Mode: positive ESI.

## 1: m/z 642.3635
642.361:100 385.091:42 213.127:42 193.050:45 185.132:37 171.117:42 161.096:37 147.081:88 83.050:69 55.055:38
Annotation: Low-mass fragments fit 171.117 C13H15+, 83.050 C5H7O+. CE 27.5.

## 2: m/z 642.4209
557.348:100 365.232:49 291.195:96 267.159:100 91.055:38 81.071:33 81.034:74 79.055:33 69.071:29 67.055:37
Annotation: Tentative formulas, best first: C34H60NO10+, score 0.66. If C34H60NO10+: peaks explained: 557.348 C33H49O7+, 365.232 C21H33O5+, 291.195 C18H27O3+, 267.159 C15H23O4+, 91.055 C7H7+, 81.071 C6H9+, 81.034 C5H5O+, 79.055 C6H7+, 69.071 C5H9+, 67.055 C5H7+. CE 27.5.

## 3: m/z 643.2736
643.272:100[C32H44NaO12+ precursor] 599.282:13 539.261:9 479.243:3 435.253:3 171.117:3[C13H15+] 105.070:2[C8H9+] 91.055:2[C7H7+] 83.050:5[C5H7O+] 55.055:4[C4H7+]
Annotation: C32H44NaO12+; most likely C32H44O12 as [M+Na]+. No structure assigned. CE 27.5.

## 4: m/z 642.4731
607.427:53 131.086:64[C10H11+] 117.070:40[C9H9+] 105.070:39[C8H9+] 95.086:73[C7H11+] 93.070:56[C7H9+] 91.055:81[C7H7+] 81.071:100[C6H9+] 79.055:52[C6H7+] 67.055:84[C5H7+]
Annotation: Tentative composition C39H64NO6+. CE 27.5.

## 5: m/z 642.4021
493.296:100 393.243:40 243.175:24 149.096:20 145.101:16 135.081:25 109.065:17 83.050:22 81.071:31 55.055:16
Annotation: Low-mass fragments fit 149.096 C10H13O+, 145.101 C11H13+, 135.081 C9H11O+, 109.065 C7H9O+. CE 27.5.

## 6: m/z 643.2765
643.278:23[C35H39N4O8+ precursor] 611.250:27[C34H35N4O7+ (CH4O lost)] 599.287:100[C34H39N4O6+ (CO2 lost)] 583.257:11[C33H35N4O6+ (C2H4O2 lost)] 567.261:28[C33H35N4O5+ (C2H4O3 lost)] 539.266:29 91.055:12[C7H7+] 81.071:15[C6H9+] 79.055:13[C6H7+] 67.055:14[C5H7+]
Annotation: C35H39N4O8+; most likely C35H38N4O8 as [M+H]+. No structure assigned. CE 27.5.

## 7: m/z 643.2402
643.240:77[C34H35N4O9+ precursor] 583.219:100[C32H31N4O7+ (C2H4O2 lost)] 555.224:31[C31H31N4O6+ (C3H4O3 lost)] 496.173:14[C25H26N3O8+ (C9H9NO lost)] 481.148:14[C24H23N3O8+•] 468.180:15 467.172:25 453.153:15[C23H23N3O7+•] 441.193:37 439.137:15
Annotation: C34H35N4O9+; most likely C34H34N4O9 as [M+H]+. No structure assigned. CE 27.5.

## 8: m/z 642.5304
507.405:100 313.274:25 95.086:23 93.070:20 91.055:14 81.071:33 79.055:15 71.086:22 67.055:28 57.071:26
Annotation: Tentative formulas, best first: C37H72NO7+, score 0.62. If C37H72NO7+: assigned ions: 313.274 C19H37O3+, 95.086 C7H11+, 93.070 C7H9+, 91.055 C7H7+, 81.071 C6H9+, 79.055 C6H7+, 71.086 C5H11+, 67.055 C5H7+, 57.071 C4H9+. CE 27.5.

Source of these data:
Species named by the depositors: Melia azedarach
MS platform: Q Exactive
Title: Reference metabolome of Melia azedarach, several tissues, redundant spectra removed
